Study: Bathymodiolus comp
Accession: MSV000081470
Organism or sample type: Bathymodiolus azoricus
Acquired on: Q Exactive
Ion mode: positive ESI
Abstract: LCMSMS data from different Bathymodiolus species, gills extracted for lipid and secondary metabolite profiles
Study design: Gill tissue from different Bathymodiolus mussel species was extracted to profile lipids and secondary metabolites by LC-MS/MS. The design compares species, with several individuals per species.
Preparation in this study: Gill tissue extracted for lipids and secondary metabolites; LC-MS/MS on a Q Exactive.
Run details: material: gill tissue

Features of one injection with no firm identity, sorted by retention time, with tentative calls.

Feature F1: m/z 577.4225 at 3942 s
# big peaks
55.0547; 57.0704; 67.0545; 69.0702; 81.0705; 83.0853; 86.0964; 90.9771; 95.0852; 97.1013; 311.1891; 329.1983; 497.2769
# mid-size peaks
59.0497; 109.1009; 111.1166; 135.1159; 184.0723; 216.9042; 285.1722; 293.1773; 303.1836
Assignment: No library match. Formula: undetermined. Small ions: 111.1166 C8H15+, 109.1009 C8H13+, 97.1013 C7H13+, 95.0852 C7H11+, 86.0964 C5H12N+, 83.0853 C6H11+, 81.0705 C6H9+, 69.0702 C5H9+, 67.0545 C5H7+, 59.0497 C3H7O+, 57.0704 C4H9+, 55.0547 C4H7+.

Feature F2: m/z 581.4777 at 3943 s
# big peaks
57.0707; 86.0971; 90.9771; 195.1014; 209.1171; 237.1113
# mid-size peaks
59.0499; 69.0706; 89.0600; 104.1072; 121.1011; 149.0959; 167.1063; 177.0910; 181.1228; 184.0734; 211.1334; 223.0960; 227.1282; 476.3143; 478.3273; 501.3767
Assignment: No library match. Formula: undetermined. Small ions: 121.1011 C9H13+, 104.1072 C5H14NO+, 89.0600 C4H9O2+, 86.0971 C5H12N+, 69.0706 C5H9+, 59.0499 C3H7O+, 57.0707 C4H9+.

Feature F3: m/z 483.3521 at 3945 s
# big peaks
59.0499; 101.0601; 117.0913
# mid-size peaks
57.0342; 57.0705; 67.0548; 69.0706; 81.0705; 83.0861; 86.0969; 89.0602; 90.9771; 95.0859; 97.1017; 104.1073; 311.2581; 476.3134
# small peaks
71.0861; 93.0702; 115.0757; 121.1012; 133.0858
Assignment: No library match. Formula: undetermined. Small ions: 117.0913 C6H13O2+, 104.1073 C5H14NO+, 101.0601 C5H9O2+, 97.1017 C7H13+, 95.0859 C7H11+, 89.0602 C4H9O2+, 86.0969 C5H12N+, 83.0861 C6H11+, 81.0705 C6H9+, 69.0706 C5H9+, 67.0548 C5H7+, 59.0499 C3H7O+, 57.0705 C4H9+, 57.0342 C3H5O+. Commonly read as 86.0969 (leucine or isoleucine immonium), though other structures fit.

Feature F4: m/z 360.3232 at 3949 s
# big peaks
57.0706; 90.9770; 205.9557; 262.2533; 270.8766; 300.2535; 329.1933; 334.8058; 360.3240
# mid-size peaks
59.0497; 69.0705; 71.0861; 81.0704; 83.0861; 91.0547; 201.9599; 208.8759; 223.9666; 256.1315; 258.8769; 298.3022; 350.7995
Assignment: Tentative composition C22H43NNaO+. Another ion of the same compound would help confirm this.

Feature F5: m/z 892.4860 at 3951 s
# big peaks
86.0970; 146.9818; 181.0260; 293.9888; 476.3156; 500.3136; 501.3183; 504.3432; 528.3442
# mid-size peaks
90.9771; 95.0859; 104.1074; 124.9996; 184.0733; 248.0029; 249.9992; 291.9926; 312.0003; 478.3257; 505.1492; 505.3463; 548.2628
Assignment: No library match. Formula: undetermined. Small ions: 104.1074 C5H14NO+, 95.0859 C7H11+, 86.0970 C5H12N+.

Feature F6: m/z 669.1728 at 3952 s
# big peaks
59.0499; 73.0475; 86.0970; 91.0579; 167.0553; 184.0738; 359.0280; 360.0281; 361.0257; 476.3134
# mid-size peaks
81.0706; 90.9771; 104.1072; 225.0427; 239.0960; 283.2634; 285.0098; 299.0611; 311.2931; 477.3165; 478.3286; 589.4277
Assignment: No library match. Formula: undetermined. Small ions: 104.1072 C5H14NO+, 86.0970 C5H12N+, 81.0706 C6H9+, 59.0499 C3H7O+. Commonly read as 104.1072 (choline), though other structures fit.

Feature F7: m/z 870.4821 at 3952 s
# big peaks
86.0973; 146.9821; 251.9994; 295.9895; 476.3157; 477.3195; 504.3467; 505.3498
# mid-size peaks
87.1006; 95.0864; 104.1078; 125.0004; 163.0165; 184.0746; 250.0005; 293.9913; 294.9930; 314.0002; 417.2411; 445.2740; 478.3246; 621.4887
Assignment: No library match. Formula: undetermined. Small ions: 104.1078 C5H14NO+, 95.0864 C7H11+.

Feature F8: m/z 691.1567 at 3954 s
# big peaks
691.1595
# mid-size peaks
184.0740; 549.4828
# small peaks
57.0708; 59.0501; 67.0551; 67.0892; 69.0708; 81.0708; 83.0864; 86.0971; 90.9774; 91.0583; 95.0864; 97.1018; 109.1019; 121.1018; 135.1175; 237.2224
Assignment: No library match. Formula: undetermined. Small ions: 135.1175 C10H15+, 121.1018 C9H13+, 109.1019 C8H13+, 97.1018 C7H13+, 95.0864 C7H11+, 86.0971 C5H12N+, 83.0864 C6H11+, 67.0551 C5H7+.

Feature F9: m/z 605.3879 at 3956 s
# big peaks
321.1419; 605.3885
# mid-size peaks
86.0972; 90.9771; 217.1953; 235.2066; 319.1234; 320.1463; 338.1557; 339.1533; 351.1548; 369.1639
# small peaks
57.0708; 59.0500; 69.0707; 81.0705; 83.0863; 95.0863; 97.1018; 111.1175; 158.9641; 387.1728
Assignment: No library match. Formula: undetermined. Small ions: 111.1175 C8H15+, 97.1018 C7H13+, 95.0863 C7H11+, 86.0972 C5H12N+, 83.0863 C6H11+, 81.0705 C6H9+, 69.0707 C5H9+.

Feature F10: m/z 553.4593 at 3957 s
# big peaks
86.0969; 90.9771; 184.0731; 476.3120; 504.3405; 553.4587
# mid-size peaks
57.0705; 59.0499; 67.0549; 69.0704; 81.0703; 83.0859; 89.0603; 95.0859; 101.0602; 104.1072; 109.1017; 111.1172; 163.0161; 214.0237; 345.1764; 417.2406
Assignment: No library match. Formula: undetermined. Small ions: 111.1172 C8H15+, 109.1017 C8H13+, 104.1072 C5H14NO+, 101.0602 C5H9O2+, 95.0859 C7H11+, 89.0603 C4H9O2+, 86.0969 C5H12N+, 83.0859 C6H11+, 81.0703 C6H9+, 69.0704 C5H9+, 67.0549 C5H7+, 59.0499 C3H7O+, 57.0705 C4H9+. Commonly read as 104.1072 (choline), 89.0603 (polyethylene glycol unit), though other structures fit.

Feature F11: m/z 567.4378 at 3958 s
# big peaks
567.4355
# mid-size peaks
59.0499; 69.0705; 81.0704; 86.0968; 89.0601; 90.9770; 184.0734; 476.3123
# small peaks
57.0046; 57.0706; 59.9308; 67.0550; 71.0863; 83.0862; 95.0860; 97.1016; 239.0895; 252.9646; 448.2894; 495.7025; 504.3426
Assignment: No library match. Formula: undetermined. Small ions: 97.1016 C7H13+, 95.0860 C7H11+, 89.0601 C4H9O2+, 86.0968 C5H12N+, 83.0862 C6H11+, 81.0704 C6H9+, 71.0863 C5H11+, 69.0705 C5H9+, 67.0550 C5H7+, 59.0499 C3H7O+, 57.0706 C4H9+. Commonly read as 89.0601 (polyethylene glycol unit), though other structures fit.

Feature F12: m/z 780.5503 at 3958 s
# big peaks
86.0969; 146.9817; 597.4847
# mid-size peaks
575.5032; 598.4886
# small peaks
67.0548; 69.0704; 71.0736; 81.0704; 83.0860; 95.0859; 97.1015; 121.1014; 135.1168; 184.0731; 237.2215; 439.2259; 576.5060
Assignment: C42H80NNaO8P+; most likely C42H80NO8P as [M+Na]+. No structure assigned. Likely class: Glycerophospholipids.
Annotated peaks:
- 146.9817 C2H5NaO4P+
- 95.0859 C7H11+
- 86.0969 C5H12N+
- 81.0704 C6H9+

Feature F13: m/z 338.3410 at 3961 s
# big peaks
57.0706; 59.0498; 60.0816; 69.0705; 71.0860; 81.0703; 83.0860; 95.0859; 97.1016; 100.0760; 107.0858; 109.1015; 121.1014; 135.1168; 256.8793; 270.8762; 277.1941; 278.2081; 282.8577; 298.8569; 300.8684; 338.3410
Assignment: The ion is C22H44NO+.
Annotated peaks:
- 338.3410 C22H44NO+ (precursor)
- 135.1168 C10H15+
- 121.1014 C9H13+
- 109.1015 C8H13+
- 107.0858 C8H11+
- 100.0760 C5H10NO+
- 97.1016 C7H13+
- 95.0859 C7H11+
- 83.0860 C6H11+
- 81.0703 C6H9+
- 71.0860 C5H11+
- 69.0705 C5H9+
- 60.0816 C3H10N+
- 59.0498 C3H7O+
- 57.0706 C4H9+

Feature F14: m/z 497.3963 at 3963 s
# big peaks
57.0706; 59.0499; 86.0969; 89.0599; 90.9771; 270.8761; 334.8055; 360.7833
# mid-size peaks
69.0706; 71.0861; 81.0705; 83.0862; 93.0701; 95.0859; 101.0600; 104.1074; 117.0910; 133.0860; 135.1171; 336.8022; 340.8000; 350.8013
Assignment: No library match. Formula: undetermined. Small ions: 135.1171 C10H15+, 104.1074 C5H14NO+, 101.0600 C5H9O2+, 95.0859 C7H11+, 93.0701 C7H9+, 89.0599 C4H9O2+, 86.0969 C5H12N+, 83.0862 C6H11+, 81.0705 C6H9+, 71.0861 C5H11+, 69.0706 C5H9+, 59.0499 C3H7O+, 57.0706 C4H9+. Commonly read as 89.0599 (polyethylene glycol unit), though other structures fit.

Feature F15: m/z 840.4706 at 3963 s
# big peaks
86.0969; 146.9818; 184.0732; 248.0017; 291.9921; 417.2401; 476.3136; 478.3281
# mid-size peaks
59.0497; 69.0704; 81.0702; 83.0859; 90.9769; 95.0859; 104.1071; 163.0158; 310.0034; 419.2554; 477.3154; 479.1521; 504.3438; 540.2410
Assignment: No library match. Formula: undetermined. Small ions: 104.1071 C5H14NO+, 95.0859 C7H11+, 86.0969 C5H12N+, 83.0859 C6H11+, 81.0702 C6H9+, 69.0704 C5H9+, 59.0497 C3H7O+. Commonly read as 104.1071 (choline), though other structures fit.

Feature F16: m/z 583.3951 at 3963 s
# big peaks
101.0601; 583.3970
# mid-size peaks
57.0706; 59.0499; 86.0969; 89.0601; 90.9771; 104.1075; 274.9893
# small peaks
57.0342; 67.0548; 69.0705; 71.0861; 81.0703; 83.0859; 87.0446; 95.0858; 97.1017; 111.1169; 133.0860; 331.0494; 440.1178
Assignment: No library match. Ranked ion formulas (unconfirmed): C31H55N2O8+ (84% of fragment height). Small ions: 133.0860 C6H13O3+, 111.1169 C8H15+, 104.1075 C5H14NO+, 101.0601 C5H9O2+, 97.1017 C7H13+, 95.0858 C7H11+, 89.0601 C4H9O2+, 87.0446 C4H7O2+, 86.0969 C5H12N+, 83.0859 C6H11+, 81.0703 C6H9+, 71.0861 C5H11+, 69.0705 C5H9+, 59.0499 C3H7O+, 57.0706 C4H9+, 57.0342 C3H5O+. Commonly read as 104.1075 (choline), 89.0601 (polyethylene glycol unit), though other structures fit.

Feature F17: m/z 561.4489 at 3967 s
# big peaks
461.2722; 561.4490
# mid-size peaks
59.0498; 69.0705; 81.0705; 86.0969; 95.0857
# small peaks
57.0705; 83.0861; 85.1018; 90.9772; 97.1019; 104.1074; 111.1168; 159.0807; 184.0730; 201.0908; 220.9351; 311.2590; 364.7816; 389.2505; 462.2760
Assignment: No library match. Formula: undetermined. Small ions: 111.1168 C8H15+, 104.1074 C5H14NO+, 97.1019 C7H13+, 95.0857 C7H11+, 86.0969 C5H12N+, 85.1018 C6H13+, 83.0861 C6H11+, 81.0705 C6H9+, 69.0705 C5H9+, 59.0498 C3H7O+, 57.0705 C4H9+.

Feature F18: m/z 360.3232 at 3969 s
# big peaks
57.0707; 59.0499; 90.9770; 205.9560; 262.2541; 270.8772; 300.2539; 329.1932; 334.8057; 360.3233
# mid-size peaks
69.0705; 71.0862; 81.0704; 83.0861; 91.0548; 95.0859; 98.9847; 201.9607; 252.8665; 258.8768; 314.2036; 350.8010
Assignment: The ion is C22H43NNaO+. Another ion of the same compound would help confirm this.

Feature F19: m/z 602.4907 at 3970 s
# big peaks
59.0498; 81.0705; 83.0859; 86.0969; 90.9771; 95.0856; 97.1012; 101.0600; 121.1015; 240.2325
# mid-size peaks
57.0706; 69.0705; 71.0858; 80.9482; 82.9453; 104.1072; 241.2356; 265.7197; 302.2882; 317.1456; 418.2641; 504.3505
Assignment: The ion is C36H69KNO3+. Another ion of the same compound would help confirm this.
Annotated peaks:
- 240.2325 C15H30NO+
- 121.1015 C9H13+
- 104.1072 C5H14NO+
- 101.0600 C5H9O2+
- 97.1012 C7H13+
- 95.0856 C7H11+
- 86.0969 C5H12N+
- 83.0859 C6H11+
- 81.0705 C6H9+
- 71.0858 C5H11+
- 69.0705 C5H9+
- 59.0498 C3H7O+
- 57.0706 C4H9+

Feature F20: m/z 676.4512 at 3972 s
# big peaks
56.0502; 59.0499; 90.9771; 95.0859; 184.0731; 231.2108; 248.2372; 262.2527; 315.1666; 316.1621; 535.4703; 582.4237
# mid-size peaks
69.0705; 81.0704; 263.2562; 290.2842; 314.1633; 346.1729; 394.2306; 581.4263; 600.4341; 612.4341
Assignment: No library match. Formula: undetermined. Small ions: 95.0859 C7H11+, 81.0704 C6H9+, 69.0705 C5H9+, 59.0499 C3H7O+, 56.0502 C3H6N+.

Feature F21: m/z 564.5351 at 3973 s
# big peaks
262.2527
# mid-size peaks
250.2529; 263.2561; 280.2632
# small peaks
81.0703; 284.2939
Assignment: Tentatively the lipid Cer 36:2;O2 (C36H69NO3, [M+H]+).
Annotated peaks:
- 280.2632 C18H34NO+
- 262.2527 C18H32N+
- 250.2529 C17H32N+

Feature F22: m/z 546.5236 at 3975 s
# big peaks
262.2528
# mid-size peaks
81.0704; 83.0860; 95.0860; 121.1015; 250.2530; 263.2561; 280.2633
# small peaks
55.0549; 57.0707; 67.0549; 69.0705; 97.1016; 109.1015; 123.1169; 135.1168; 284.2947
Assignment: Tentatively the lipid Cer 36:2;O2 (C36H69NO3, [M+H-H2O]+).
Annotated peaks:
- 280.2633 C18H34NO+
- 262.2528 C18H32N+
- 250.2530 C17H32N+
- 135.1168 C10H15+
- 121.1015 C9H13+
- 97.1016 C7H13+
- 95.0860 C7H11+
- 83.0860 C6H11+
- 81.0704 C6H9+
- 69.0705 C5H9+
- 67.0549 C5H7+
